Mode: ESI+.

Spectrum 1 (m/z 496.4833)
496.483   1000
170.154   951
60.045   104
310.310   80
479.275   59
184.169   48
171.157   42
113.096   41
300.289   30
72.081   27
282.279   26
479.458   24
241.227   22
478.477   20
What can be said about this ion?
C30H62N3O2+; most likely C30H61N3O2 as [M+H]+. No structure assigned. Confidence 0.89. RT 446 s.
Candidates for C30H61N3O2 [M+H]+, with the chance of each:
CCCCCCCCCCCCCCCC(=O)NCCCCNCCCNC(=O)CCCCCC (in silico) 11%
other 89%
Annotated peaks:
60.045 C2H6NO+
113.096 C7H13O+
170.154 C10H20NO+
184.169 C11H22NO+
310.310 C20H40NO+
496.483 C30H62N3O2+ (precursor)

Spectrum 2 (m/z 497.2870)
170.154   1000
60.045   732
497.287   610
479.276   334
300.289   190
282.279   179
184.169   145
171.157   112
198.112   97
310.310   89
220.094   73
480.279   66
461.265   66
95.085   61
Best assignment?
Best ion formula, uncertain: C28H42NaO6+. A better scan would help confirm this. RT 444 s.

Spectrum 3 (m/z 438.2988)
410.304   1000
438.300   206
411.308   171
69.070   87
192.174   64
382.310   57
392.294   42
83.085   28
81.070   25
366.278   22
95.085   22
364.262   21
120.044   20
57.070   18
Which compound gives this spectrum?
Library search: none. Tentative formulas, best first: C28H40NO3+, score 0.68. The first would be C28H39NO3 as [M+H]+. If C28H40NO3+: assigned ions: 410.304 C27H40NO2+, 392.294 C27H38NO+, 382.310 C26H40NO+, 192.174 C13H22N+, 69.070 C5H9+. Losses from the precursor: CO to 410.304. RT 428 s.

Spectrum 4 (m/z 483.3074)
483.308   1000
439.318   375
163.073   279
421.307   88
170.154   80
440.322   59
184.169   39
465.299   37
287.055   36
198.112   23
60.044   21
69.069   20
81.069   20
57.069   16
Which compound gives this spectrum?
C28H44NaO5+; most likely C28H44O5 as [M+Na]+. No structure assigned. A better scan would help confirm this. Confidence 0.86. RT 425 s.
Annotated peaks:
57.069 C4H9+
69.069 C5H9+
163.073 C8H12NaO2+
421.307 C27H42NaO2+ (CH2O3 lost)
439.318 C27H44NaO3+ (CO2 lost)
483.308 C28H44NaO5+ (precursor)

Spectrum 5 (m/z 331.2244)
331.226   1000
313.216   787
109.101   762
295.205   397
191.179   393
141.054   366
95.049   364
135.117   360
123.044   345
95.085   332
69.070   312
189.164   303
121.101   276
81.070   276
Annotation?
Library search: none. Formula: undetermined. Low-mass fragments fit 141.054 C7H9O3+, 135.117 C10H15+, 123.044 C7H7O2+, 109.101 C8H13+, 95.085 C7H11+, 95.049 C6H7O+, 81.070 C6H9+, 69.070 C5H9+. RT 433 s.

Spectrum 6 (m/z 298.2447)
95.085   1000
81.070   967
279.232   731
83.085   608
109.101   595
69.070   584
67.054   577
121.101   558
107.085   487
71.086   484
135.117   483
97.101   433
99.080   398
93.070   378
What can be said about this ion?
Composition C18H33O3+; not identified further. What was isolated is the M+1 isotope of that ion. Confidence 0.91. RT 433 s.

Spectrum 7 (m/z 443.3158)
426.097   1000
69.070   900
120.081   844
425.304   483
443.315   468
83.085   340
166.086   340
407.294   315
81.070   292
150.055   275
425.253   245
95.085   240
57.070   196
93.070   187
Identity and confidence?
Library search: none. Formula: undetermined. Losses from the precursor: H2O to 425.304, 2 H2O to 407.294. Low-mass fragments fit 166.086 C9H12NO2+, 120.081 C8H10N+, 95.085 C7H11+, 93.070 C7H9+, 83.085 C6H11+, 81.070 C6H9+, 69.070 C5H9+, 57.070 C4H9+. Possible markers: 120.081 (phenylalanine immonium). RT 421 s.

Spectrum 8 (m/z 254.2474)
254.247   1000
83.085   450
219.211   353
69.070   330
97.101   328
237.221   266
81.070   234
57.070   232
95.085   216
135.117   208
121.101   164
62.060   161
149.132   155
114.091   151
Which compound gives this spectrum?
C16H32NO+; most likely C16H31NO as [M+H]+. No structure assigned. Confidence 0.75. RT 432 s.
Annotated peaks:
57.070 C4H9+
62.060 C2H8NO+
69.070 C5H9+
81.070 C6H9+
83.085 C6H11+
95.085 C7H11+
97.101 C7H13+
114.091 C6H12NO+
135.117 C10H15+
219.211 C16H27+ (H2O + NH3 lost)
237.221 C16H29O+ (NH3 lost)
254.247 C16H32NO+ (precursor)

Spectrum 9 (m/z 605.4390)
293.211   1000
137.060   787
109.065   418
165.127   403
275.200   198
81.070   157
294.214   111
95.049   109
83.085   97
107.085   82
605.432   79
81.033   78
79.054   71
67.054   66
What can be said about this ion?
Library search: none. Tentative formulas, best first: C36H61O7+, score 0.25. Low-mass fragments fit 165.127 C11H17O+, 137.060 C8H9O2+, 109.065 C7H9O+, 107.085 C8H11+, 95.049 C6H7O+, 83.085 C6H11+, 81.070 C6H9+, 81.033 C5H5O+, 79.054 C6H7+, 67.054 C5H7+. RT 431 s.

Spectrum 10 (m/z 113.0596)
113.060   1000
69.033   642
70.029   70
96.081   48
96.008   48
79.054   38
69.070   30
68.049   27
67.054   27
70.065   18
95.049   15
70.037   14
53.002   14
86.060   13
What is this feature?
Tentatively (Hydroxyethyl)methacrylate, C=C(C)C(=O)OCCO (C6H10O3, [M+H-H2O]+). Confidence 0.67. RT 422 s.
Candidates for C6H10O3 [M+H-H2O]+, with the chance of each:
(Hydroxyethyl)methacrylate, C=C(C)C(=O)OCCO 67%
other 33%
Annotated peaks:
67.054 C5H7+ (CH2O2 lost)
69.033 C4H5O+ (C2H4O lost)
69.070 C5H9+ (CO2 lost)
113.060 C6H9O2+ (precursor)

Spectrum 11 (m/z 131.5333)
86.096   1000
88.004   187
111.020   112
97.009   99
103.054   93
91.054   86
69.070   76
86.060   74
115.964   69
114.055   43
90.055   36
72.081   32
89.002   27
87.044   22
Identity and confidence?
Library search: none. Formula: undetermined. RT 434 s.

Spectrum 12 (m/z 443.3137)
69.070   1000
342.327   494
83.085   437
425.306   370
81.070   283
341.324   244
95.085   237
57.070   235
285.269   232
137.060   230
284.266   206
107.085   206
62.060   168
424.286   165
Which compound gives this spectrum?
Best ion formula, uncertain: C28H43O4+. A better scan would help confirm this. Confidence 0.79. RT 442 s.
Annotated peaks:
57.070 C4H9+
69.070 C5H9+
81.070 C6H9+
83.085 C6H11+
95.085 C7H11+
107.085 C8H11+
137.060 C8H9O2+
342.327 C25H42+•
425.306 C28H41O3+ (H2O lost)

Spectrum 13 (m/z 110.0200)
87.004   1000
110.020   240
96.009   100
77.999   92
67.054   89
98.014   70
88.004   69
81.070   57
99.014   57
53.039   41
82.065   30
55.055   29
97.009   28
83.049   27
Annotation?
Reads as magnesium adduct ion (MgC2H4N3O+). A better scan would help confirm this. Confidence 0.89. RT 442 s.

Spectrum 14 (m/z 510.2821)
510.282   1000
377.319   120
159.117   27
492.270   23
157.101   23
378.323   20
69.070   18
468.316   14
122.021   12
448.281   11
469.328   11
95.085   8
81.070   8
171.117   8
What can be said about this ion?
Best ion formula, uncertain: C25H45KNO7+. Another ion of the same compound would help confirm this. RT 441 s.

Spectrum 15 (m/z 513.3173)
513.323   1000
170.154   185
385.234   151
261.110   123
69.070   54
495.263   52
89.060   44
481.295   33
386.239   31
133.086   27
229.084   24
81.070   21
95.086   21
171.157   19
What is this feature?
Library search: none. Formula: undetermined. Low-mass fragments fit 170.154 C10H20NO+, 133.086 C6H13O3+, 95.086 C7H11+, 89.060 C4H9O2+, 81.070 C6H9+, 69.070 C5H9+. Possible markers: 89.060 (polyethylene glycol unit). RT 433 s.

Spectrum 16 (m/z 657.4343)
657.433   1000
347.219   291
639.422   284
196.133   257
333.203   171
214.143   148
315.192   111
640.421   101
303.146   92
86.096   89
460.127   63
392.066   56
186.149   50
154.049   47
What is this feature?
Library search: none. Formula: undetermined. Low-mass fragments fit 154.049 C7H8NO3+, 86.096 C5H12N+. Possible markers: 86.096 (leucine or isoleucine immonium). RT 443 s.

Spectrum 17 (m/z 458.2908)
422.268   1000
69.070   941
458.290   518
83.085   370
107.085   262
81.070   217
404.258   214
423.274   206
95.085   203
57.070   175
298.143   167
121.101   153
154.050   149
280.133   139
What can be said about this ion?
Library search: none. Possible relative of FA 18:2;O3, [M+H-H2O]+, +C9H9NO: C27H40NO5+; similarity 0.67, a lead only. Tentative formulas, best first: C27H40NO5+, score 0.78. The first would be C27H39NO5 as [M+H]+. If C27H40NO5+: main product ions: 422.268 C27H36NO3+, 404.258 C27H34NO2+, 298.143 C18H20NO3+, 154.050 C7H8NO3+, 107.085 C8H11+, 95.085 C7H11+, 83.085 C6H11+, 81.070 C6H9+, 69.070 C5H9+, 57.070 C4H9+. RT 441 s.

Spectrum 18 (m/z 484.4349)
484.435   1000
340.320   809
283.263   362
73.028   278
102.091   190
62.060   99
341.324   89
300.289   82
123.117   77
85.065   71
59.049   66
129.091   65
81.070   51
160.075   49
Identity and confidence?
Best ion formula, uncertain: C29H58NO4+. Confidence 0.88. RT 437 s.
Annotated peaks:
59.049 C3H7O+
62.060 C2H8NO+
73.028 C3H5O2+
81.070 C6H9+
85.065 C5H9O+
102.091 C5H12NO+
123.117 C9H15+
129.091 C7H13O2+
283.263 C18H35O2+
300.289 C18H38NO2+
340.320 C21H42NO2+
484.435 C29H58NO4+ (precursor)

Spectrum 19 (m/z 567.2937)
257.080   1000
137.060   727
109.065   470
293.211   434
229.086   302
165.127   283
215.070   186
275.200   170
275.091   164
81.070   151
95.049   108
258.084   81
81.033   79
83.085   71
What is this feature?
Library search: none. Tentative formulas, best first: C33H43O8+, score 0.74; C25H47N2O10S+, score 0.10. The first would be C33H42O8 as [M+H]+. If C33H43O8+: main product ions: 293.211 C18H29O3+, 275.200 C18H27O2+, 275.091 C15H15O5+, 257.080 C15H13O4+, 229.086 C14H13O3+, 215.070 C13H11O3+, 165.127 C11H17O+, 137.060 C8H9O2+, 109.065 C7H9O+, 95.049 C6H7O+, 83.085 C6H11+, 81.070 C6H9+, 81.033 C5H5O+. RT 430 s.

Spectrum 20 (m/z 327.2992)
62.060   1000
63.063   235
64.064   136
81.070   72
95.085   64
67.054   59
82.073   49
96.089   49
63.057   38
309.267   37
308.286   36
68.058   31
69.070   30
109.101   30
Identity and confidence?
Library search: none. Formula: undetermined. Low-mass fragments fit 95.085 C7H11+, 81.070 C6H9+, 67.054 C5H7+, 62.060 C2H8NO+. RT 428 s.

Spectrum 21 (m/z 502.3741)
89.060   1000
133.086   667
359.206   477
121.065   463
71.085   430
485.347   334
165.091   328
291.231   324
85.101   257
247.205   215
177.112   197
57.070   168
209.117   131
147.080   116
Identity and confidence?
Tentatively CCCCCCCCCc1ccc(OCCOCCOCCOCCOCCOCCO)cc1 or a related isomer (C27H48O7, [M+NH4]+). Confidence 0.51. RT 427 s.
Candidates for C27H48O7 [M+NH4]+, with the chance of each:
CCCCCCC(C)(C)c1ccc(OCCOCCOCCOCCOCCOCCO)cc1 21%
CCCCCCCCCc1ccc(OCCOCCOCCOCCOCCOCCO)cc1 14%
other 65%
Annotated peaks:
57.070 C4H9+
71.085 C5H11+
85.101 C6H13+
121.065 C8H9O+
147.080 C10H11O+
165.091 C10H13O2+
209.117 C12H17O3+
247.205 C17H27O+
359.206 C18H31O7+
485.347 C27H49O7+ (NH3 lost)

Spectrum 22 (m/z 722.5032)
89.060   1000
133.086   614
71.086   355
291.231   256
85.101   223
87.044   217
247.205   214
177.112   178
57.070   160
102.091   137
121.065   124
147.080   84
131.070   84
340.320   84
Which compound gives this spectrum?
Tentatively CCCCCCCCCc1ccc(OCCOCCOCCOCCOCCOCCOCCOCCOCCOCCOCCO)cc1 or a related isomer (C37H68O12, [M+NH4]+). Confidence 0.52. RT 420 s.
Candidates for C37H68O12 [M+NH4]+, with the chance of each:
CCCCCCCCCc1ccc(OCCOCCOCCOCCOCCOCCOCCOCCOCCOCCOCCO)cc1 37%
CCCCCCC(C)(C)c1ccc(OCCOCCOCCOCCOCCOCCOCCOCCOCCOCCOCCO)cc1 11%
CCC(C)CCC(CC)c1ccc(OCCOCCOCCOCCOCCOCCOCCOCCOCCOCCOCCO)cc1 6%
other 46%
Annotated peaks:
57.070 C4H9+
71.086 C5H11+
85.101 C6H13+
87.044 C4H7O2+
89.060 C4H9O2+
121.065 C8H9O+
131.070 C6H11O3+
133.086 C6H13O3+
147.080 C10H11O+
177.112 C8H17O4+
247.205 C17H27O+
291.231 C19H31O2+
340.320 C21H42NO2+

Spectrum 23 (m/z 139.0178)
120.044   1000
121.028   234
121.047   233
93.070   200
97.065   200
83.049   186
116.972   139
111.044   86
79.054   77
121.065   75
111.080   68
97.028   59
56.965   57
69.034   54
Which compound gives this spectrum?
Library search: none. Formula: undetermined. RT 438 s.

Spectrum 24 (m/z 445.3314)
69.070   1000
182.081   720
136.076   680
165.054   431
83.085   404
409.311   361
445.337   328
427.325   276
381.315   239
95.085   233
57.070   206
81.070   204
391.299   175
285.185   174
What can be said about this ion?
Best ion formula, uncertain: C28H45O4+. Another ion of the same compound would help confirm this. Confidence 0.83. RT 439 s.
Annotated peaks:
57.070 C4H9+
69.070 C5H9+
81.070 C6H9+
83.085 C6H11+
95.085 C7H11+
165.054 C9H9O3+
285.185 C19H25O2+
381.315 C27H41O+ (CH2O2 + H2O lost)
391.299 C28H39O+ (3 H2O lost)

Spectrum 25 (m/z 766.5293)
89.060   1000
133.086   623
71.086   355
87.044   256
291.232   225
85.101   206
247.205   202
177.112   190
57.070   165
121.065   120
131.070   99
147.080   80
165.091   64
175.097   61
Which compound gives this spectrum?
Tentatively CCCCCCCCCc1ccc(OCCOCCOCCOCCOCCOCCOCCOCCOCCOCCOCCOCCO)cc1 or a related isomer (C39H72O13, [M+NH4]+). Confidence 0.52. RT 421 s.
Candidates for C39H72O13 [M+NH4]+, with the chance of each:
CCCCCCCCCc1ccc(OCCOCCOCCOCCOCCOCCOCCOCCOCCOCCOCCOCCO)cc1 33%
CCCCCCC(C)(C)c1ccc(OCCOCCOCCOCCOCCOCCOCCOCCOCCOCCOCCOCCO)cc1 4%
other 63%
Annotated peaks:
57.070 C4H9+
71.086 C5H11+
85.101 C6H13+
87.044 C4H7O2+
89.060 C4H9O2+
121.065 C8H9O+
131.070 C6H11O3+
133.086 C6H13O3+
147.080 C10H11O+
165.091 C10H13O2+
175.097 C8H15O4+
177.112 C8H17O4+
247.205 C17H27O+
291.232 C19H31O2+

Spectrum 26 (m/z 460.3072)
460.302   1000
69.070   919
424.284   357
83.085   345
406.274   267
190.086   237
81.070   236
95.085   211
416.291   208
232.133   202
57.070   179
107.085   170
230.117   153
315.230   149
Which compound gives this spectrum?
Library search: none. Formula: undetermined. Low-mass fragments fit 107.085 C8H11+, 95.085 C7H11+, 83.085 C6H11+, 81.070 C6H9+, 69.070 C5H9+, 57.070 C4H9+. RT 436 s.

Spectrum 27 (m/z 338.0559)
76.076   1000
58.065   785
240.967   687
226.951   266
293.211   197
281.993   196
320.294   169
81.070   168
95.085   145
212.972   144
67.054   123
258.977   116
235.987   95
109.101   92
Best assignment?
Likely inorganic or metal-containing ion. A better scan would help confirm this. Confidence 0.78. RT 439 s.

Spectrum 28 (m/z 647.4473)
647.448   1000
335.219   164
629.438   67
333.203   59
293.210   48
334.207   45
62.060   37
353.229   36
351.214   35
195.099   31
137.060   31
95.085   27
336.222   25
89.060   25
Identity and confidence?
Best ion formula, uncertain: C36H64NaO8+. A better scan would help confirm this. Confidence 0.89. RT 440 s.
Annotated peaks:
95.085 C7H11+
137.060 C8H9O2+
195.099 C9H16NaO3+
293.210 C18H29O3+
333.203 C18H30NaO4+
335.219 C18H32NaO4+
351.214 C18H32NaO5+
353.229 C18H34NaO5+
629.438 C36H62NaO7+ (H2O lost)
647.448 C36H64NaO8+ (precursor)

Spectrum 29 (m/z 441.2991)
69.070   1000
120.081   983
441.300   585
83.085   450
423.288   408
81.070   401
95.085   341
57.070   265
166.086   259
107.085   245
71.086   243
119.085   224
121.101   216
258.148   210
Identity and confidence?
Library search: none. Formula: undetermined. Losses from the precursor: H2O to 423.288. Low-mass fragments fit 166.086 C9H12NO2+, 120.081 C8H10N+, 119.085 C9H11+, 107.085 C8H11+, 95.085 C7H11+, 83.085 C6H11+, 81.070 C6H9+, 71.086 C5H11+, 69.070 C5H9+, 57.070 C4H9+. Possible markers: 120.081 (phenylalanine immonium). RT 431 s.

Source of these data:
Organism: Alternaria
Mass spectrometer: Q Exactive
Material: fungal culture extract
Method: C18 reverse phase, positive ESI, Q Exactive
Extract: ethyl acetate
Time: 3 weeks
Dataset: Chemical and Genetic Fungal Diversity
